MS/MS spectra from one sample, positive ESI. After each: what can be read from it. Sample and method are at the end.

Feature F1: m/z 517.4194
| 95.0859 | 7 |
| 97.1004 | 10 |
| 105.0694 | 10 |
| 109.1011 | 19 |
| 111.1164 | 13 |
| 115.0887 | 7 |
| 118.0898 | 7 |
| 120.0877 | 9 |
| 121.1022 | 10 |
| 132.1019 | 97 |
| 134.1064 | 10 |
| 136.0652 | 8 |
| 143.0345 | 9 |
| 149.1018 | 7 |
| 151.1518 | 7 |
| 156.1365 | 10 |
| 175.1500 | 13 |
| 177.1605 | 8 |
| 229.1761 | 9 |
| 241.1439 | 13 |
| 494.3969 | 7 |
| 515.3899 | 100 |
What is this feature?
Small ions: 111.1164 C8H15+, 109.1011 C8H13+, 105.0694 C8H9+, 97.1004 C7H13+, 95.0859 C7H11+. RT 627 s.

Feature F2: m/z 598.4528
| 99.0804 | 9 | [C6H11O+]
| 115.0765 | 16 | [C6H11O2+]
| 117.0937 | 10 |
| 157.1228 | 100 | [C9H17O2+]
| 158.1253 | 11 |
| 175.1325 | 16 | [C9H19O3+]
| 177.1202 | 6 |
| 215.1634 | 32 | [C12H23O3+]
| 216.1663 | 6 |
| 233.1743 | 18 | [C12H25O4+]
| 273.2069 | 6 | [C15H29O4+]
| 295.1903 | 5 | [C17H27O4+]
| 353.2307 | 10 |
| 371.2374 | 19 |
| 411.2777 | 5 |
| 429.2829 | 14 |
| 447.2862 | 5 |
| 469.3148 | 6 |
| 487.3210 | 11 |
| 527.3605 | 6 |
| 585.3918 | 5 |
| 596.3548 | 8 |
What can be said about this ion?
Best ion formula, uncertain: C30H64NO10+. RT 644 s.

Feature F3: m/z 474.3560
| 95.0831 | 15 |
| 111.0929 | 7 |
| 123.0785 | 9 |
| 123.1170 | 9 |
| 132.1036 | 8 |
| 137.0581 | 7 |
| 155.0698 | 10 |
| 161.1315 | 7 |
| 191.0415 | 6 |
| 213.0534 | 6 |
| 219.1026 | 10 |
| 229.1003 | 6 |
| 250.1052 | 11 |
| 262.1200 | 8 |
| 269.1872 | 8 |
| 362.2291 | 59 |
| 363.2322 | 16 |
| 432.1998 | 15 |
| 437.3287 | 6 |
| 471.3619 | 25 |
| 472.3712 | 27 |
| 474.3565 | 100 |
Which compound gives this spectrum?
Best ion formula, uncertain: C29H48NO4+. This scan alone may not settle the call. RT 630 s.

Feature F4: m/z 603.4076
| 115.0741 | 1 |
| 157.1221 | 7 | [C9H17O2+]
| 177.1168 | 1 |
| 206.1394 | 1 |
| 215.1634 | 2 | [C12H23O3+]
| 255.1559 | 1 | [C12H24NaO4+]
| 273.2110 | 1 |
| 295.1881 | 1 | [C15H28NaO4+]
| 331.2072 | 1 |
| 353.2274 | 1 |
| 371.2442 | 1 |
| 411.2686 | 1 |
| 429.2796 | 1 |
| 487.3233 | 1 | [C24H48NaO8+ loss of C6H12O2]
| 545.3608 | 1 |
| 582.3881 | 1 |
| 601.5168 | 1 |
| 603.4069 | 100 | [precursor]
What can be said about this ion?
C30H60NaO10+; most likely C30H60O10 as [M+Na]+. No structure assigned. This scan alone may not settle the call. RT 641 s.

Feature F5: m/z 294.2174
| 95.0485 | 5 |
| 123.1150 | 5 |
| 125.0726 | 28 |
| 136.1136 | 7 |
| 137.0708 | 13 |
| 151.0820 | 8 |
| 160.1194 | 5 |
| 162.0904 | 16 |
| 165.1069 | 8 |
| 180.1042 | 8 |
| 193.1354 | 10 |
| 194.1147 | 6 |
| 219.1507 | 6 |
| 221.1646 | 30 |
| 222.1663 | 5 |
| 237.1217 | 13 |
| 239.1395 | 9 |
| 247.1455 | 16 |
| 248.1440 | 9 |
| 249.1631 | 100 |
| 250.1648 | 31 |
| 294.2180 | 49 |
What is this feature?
Best ion formula, uncertain: C16H28N3O2+. This scan alone may not settle the call. Some main peaks are unassigned, so the spectrum may be mixed. RT 645 s.

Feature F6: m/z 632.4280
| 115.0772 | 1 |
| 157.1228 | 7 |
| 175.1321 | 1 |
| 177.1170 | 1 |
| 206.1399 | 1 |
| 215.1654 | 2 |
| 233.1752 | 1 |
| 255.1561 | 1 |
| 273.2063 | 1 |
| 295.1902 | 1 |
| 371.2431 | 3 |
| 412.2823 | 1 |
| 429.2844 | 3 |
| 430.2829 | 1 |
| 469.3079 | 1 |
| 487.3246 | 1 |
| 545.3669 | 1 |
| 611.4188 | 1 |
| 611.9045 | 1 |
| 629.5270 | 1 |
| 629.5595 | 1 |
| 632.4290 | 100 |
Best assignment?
Small ions: 157.1228 C9H17O2+. RT 658 s.

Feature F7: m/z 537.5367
| 120.0829 | 1 |
| 130.0488 | 2 |
| 141.0704 | 1 |
| 159.1152 | 1 |
| 170.0626 | 2 |
| 175.0153 | 1 |
| 189.1596 | 2 |
| 193.0853 | 2 |
| 195.1037 | 3 |
| 222.0901 | 1 |
| 229.0469 | 1 |
| 245.1111 | 2 |
| 256.2629 | 2 |
| 281.2938 | 16 |
| 282.2785 | 100 | [C18H36NO+]
| 283.2838 | 18 |
| 299.3054 | 11 | [C18H39N2O+]
| 300.3085 | 3 |
| 308.1431 | 1 |
| 402.2245 | 1 |
| 415.2065 | 1 |
| 425.1216 | 2 |
What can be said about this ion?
Best ion formula, uncertain: C34H69N2O2+. This scan alone may not settle the call. RT 660 s.
Structure candidates for C34H68N2O2 [M+H]+, most likely first: N-[2-(hexadecanoylamino)ethyl]hexadecanamide, CCCCCCCCCCCCCCCC(=O)NCCNC(=O)CCCCCCCCCCCCCCC 31%; not listed 69%

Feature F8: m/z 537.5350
| 254.2516 | 2 |
| 281.2959 | 15 | [C18H37N2+]
| 282.2784 | 100 | [C18H36NO+]
| 283.2822 | 19 |
| 284.2844 | 4 |
| 299.3062 | 15 | [C18H39N2O+]
| 300.3080 | 3 |
| 310.3071 | 1 |
| 311.3020 | 1 |
| 537.5367 | 2 | [precursor]
Best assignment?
[M+H]+ of C34H68N2O2; a weak lead is N-[2-(hexadecanoylamino)ethyl]hexadecanamide, CCCCCCCCCCCCCCCC(=O)NCCNC(=O)CCCCCCCCCCCCCCC or something close to it. Class: Fatty Acyls. RT 628 s.
Structure candidates for C34H68N2O2 [M+H]+, most likely first: N-[2-(hexadecanoylamino)ethyl]hexadecanamide, CCCCCCCCCCCCCCCC(=O)NCCNC(=O)CCCCCCCCCCCCCCC 68%; not listed 32%

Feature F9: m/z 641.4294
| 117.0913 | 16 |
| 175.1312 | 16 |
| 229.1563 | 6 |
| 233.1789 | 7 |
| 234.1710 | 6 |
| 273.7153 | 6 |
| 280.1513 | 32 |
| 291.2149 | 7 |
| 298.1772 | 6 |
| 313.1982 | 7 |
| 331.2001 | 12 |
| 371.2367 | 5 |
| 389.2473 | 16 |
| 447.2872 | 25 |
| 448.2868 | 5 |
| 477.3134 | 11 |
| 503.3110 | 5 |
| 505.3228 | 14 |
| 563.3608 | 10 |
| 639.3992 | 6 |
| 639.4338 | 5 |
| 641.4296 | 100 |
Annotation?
Small ions: 117.0913 C6H13O2+. RT 613 s.

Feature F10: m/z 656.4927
| 99.0804 | 15 | [C6H11O+]
| 115.0781 | 7 |
| 117.0909 | 11 | [C6H13O2+]
| 157.1230 | 100 | [C9H17O2+]
| 159.1354 | 10 |
| 175.1358 | 7 |
| 177.1177 | 9 |
| 206.1437 | 14 |
| 215.1674 | 40 | [C15H21N+•]
| 233.1744 | 17 | [C12H25O4+]
| 251.1924 | 6 |
| 273.2029 | 10 |
| 295.1832 | 6 |
| 333.2541 | 6 |
| 353.2263 | 7 |
| 371.2368 | 14 |
| 429.2780 | 10 |
| 469.3268 | 9 |
| 487.3259 | 11 |
| 537.5271 | 9 |
| 585.4085 | 12 |
| 603.4075 | 6 |
Which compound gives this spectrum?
Best ion formula, uncertain: C33H70NO11+. RT 677 s.

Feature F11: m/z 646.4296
| 216.1419 | 20 |
| 234.1527 | 18 |
| 235.1472 | 18 |
| 244.1319 | 23 | [C13H19NNaO2+]
| 262.1499 | 16 |
| 280.1596 | 59 |
| 291.0711 | 18 | [C12H14NNaO6+•]
| 291.0998 | 16 |
| 298.1720 | 18 | [C23H22+•]
| 347.1451 | 37 |
| 403.1433 | 18 |
| 403.2089 | 100 | [C21H32NaO6+]
| 404.2267 | 20 |
| 414.2577 | 18 |
| 459.1925 | 23 |
| 459.2801 | 69 |
| 460.2806 | 19 |
| 474.2886 | 28 |
| 515.3459 | 43 |
| 534.3302 | 17 |
| 586.4224 | 46 | [C34H59NaO6+•]
| 587.4587 | 16 |
Best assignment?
C35H61NNaO8+; most likely C35H61NO8 as [M+Na]+. No structure assigned. This scan alone may not settle the call. RT 616 s.

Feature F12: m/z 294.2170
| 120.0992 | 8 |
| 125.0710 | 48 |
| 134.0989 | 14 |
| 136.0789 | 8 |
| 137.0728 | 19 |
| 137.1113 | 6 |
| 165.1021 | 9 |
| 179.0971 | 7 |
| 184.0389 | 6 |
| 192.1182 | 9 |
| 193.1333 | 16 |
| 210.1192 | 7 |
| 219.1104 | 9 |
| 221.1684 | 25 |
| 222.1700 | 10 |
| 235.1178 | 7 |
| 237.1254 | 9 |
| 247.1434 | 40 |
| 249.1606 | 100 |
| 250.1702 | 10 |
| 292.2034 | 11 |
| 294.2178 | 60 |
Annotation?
Formula candidates: C16H28N3O2+ (score 0.09, explains 35%). Losses from the precursor: C2H7N to 249.1606. RT 679 s.

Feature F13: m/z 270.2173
| 98.0608 | 9 | [C5H8NO+ loss of C9H20N2O]
| 103.1236 | 6 | [C5H15N2+ loss of C9H13NO2]
| 107.0558 | 5 |
| 112.0771 | 9 |
| 123.0966 | 5 |
| 139.0958 | 7 |
| 140.1084 | 14 |
| 148.0854 | 8 |
| 167.0724 | 6 |
| 167.1211 | 11 |
| 168.1021 | 15 | [C9H14NO2+ loss of C5H14N2]
| 169.0893 | 13 |
| 180.1414 | 5 |
| 182.0846 | 6 |
| 200.1369 | 5 |
| 207.1505 | 15 | [C12H19N2O+ loss of C2H9NO]
| 224.1296 | 13 |
| 225.1593 | 100 | [C12H21N2O2+ loss of C2H7N]
| 226.1087 | 6 |
| 226.1425 | 40 |
| 230.1360 | 6 |
| 270.2187 | 11 | [precursor]
Best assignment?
C14H28N3O2+; most likely C14H27N3O2 as [M+H]+. No structure assigned. This scan alone may not settle the call. RT 649 s.

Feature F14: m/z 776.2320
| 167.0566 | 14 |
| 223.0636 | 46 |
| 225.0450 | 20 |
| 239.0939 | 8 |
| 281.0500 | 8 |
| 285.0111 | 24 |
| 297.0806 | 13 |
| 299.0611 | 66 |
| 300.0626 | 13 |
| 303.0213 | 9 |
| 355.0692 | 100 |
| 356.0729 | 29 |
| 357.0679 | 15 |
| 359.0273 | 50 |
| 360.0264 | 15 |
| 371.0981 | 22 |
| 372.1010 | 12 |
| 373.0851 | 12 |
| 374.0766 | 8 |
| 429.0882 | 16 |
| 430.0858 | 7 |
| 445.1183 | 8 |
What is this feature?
Likely siloxane background ion. RT 667 s.

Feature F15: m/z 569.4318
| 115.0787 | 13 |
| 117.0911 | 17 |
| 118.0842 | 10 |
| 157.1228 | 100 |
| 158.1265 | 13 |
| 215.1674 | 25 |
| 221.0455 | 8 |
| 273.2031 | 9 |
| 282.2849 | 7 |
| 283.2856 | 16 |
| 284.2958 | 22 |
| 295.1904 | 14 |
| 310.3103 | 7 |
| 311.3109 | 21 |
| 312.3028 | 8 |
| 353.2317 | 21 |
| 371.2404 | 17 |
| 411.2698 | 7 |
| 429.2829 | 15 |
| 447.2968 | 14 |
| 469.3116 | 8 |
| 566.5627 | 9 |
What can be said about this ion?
Small ions: 157.1228 C9H17O2+, 117.0911 C6H13O2+. RT 627 s.

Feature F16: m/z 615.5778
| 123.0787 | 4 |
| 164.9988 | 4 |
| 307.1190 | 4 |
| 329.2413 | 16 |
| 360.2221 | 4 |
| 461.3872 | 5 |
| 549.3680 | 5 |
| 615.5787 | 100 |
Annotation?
Best ion formula, uncertain: C38H76N2NaO2+. Another ion of the same compound would help confirm this. RT 681 s.

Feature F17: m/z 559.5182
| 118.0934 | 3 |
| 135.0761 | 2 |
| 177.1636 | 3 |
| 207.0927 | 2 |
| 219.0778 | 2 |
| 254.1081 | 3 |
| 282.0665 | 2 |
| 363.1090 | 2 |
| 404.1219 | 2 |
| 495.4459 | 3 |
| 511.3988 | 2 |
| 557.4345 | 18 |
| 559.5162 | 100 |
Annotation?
Ion formula C34H68N2NaO2+; adduct and structure open. Another ion of the same compound would help confirm this. RT 678 s.

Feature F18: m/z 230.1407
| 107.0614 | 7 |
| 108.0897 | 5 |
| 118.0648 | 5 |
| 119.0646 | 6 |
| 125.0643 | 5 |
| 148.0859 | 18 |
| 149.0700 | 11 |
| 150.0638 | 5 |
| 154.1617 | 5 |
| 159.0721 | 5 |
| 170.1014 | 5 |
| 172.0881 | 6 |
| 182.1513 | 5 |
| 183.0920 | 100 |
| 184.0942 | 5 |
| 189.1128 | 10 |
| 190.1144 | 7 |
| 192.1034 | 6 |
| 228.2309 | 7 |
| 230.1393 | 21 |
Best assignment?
Best ion formula, uncertain: C12H16N5+. This scan alone may not settle the call. RT 661 s.

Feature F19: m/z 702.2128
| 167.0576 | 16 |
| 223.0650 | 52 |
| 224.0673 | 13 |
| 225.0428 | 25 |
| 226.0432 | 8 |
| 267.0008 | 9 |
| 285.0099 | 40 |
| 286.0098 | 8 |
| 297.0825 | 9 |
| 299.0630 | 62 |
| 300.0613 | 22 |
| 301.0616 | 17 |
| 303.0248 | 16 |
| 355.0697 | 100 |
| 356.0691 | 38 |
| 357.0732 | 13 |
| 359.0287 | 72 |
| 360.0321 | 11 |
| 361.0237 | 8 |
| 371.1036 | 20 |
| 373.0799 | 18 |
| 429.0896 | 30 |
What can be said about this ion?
Likely siloxane background ion. RT 637 s.

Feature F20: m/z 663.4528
| 136.0602 | 6 |
| 175.1343 | 8 |
| 217.1301 | 5 |
| 244.1295 | 5 |
| 289.3408 | 4 |
| 345.1563 | 5 |
| 371.2272 | 4 |
| 384.1449 | 5 |
| 439.2041 | 32 | [C26H32O4P+]
| 440.2033 | 14 |
| 447.2980 | 4 |
| 495.2674 | 82 | [C30H40O4P+ loss of C12H24]
| 496.2695 | 18 |
| 505.3375 | 8 |
| 551.3262 | 100 | [C34H48O4P+ loss of C8H16]
| 552.3334 | 44 |
| 607.3938 | 58 | [C38H56O4P+ loss of C4H8]
| 608.3945 | 34 |
| 609.4033 | 9 |
| 660.4542 | 5 |
| 661.4689 | 5 |
| 663.4551 | 45 | [precursor]
Identity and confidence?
[M+H]+ of C42H63O4P, probably Tris(2,4-di-tert-butylphenyl)phosphate, CC(C)(C)c1ccc(OP(=O)(Oc2ccc(C(C)(C)C)cc2C(C)(C)C)Oc2ccc(C(C)(C)C)cc2C(C)(C)C)c(C(C)(C)C)c1. Class: Organic phosphoric acids and derivatives. RT 632 s.
Structure candidates for C42H63O4P [M+H]+, most likely first: Tris(2,4-di-tert-butylphenyl)phosphate, CC(C)(C)c1ccc(OP(=O)(Oc2ccc(C(C)(C)C)cc2C(C)(C)C)Oc2ccc(C(C)(C)C)cc2C(C)(C)C)c(C(C)(C)C)c1 81%; not listed 19%

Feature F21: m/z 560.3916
| 163.1133 | 9 |
| 190.1244 | 9 |
| 199.0970 | 5 | [C10H15O4+]
| 208.1270 | 5 |
| 218.1138 | 6 |
| 236.1273 | 20 | [C13H18NO3+]
| 237.1173 | 4 |
| 252.1239 | 5 | [C13H18NO4+]
| 254.1396 | 39 | [C13H20NO4+]
| 255.1401 | 6 |
| 305.1732 | 12 | [C16H26NaO4+]
| 336.1501 | 5 |
| 388.2434 | 23 |
| 389.2470 | 5 |
| 446.2500 | 5 | [C23H37NNaO6+ loss of C8H18]
| 448.2690 | 15 | [C23H39NNaO6+ loss of C8H16]
| 449.2757 | 8 | [C23H40NNaO6+•]
| 498.3517 | 5 |
| 500.3739 | 35 |
| 501.3737 | 11 |
| 558.3770 | 7 |
| 560.3929 | 100 | [precursor]
What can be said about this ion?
C31H55NNaO6+; most likely C31H55NO6 as [M+Na]+. No structure assigned. RT 619 s.

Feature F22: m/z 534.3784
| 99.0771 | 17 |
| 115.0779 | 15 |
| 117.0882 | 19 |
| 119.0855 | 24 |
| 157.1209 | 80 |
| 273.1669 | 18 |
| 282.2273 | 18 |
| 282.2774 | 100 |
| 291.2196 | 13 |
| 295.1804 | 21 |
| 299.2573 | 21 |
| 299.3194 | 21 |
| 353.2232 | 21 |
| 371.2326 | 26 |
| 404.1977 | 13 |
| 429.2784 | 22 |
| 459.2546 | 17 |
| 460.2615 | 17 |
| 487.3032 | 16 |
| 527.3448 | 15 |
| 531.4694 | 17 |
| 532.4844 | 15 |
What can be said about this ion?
Small ions: 119.0855 C9H11+. RT 614 s.

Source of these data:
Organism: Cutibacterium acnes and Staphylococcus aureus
MS platform: maXis
Sample metadata: method: C18 reversed phase, maXis Q-TOF, ESI positive; material: culture XAD16 extract; strain: KPA171202 and JE2; setting: anaerobic; extract: methanol-water (4:1); treatment: coculture; medium: BHI with XAD16
Project: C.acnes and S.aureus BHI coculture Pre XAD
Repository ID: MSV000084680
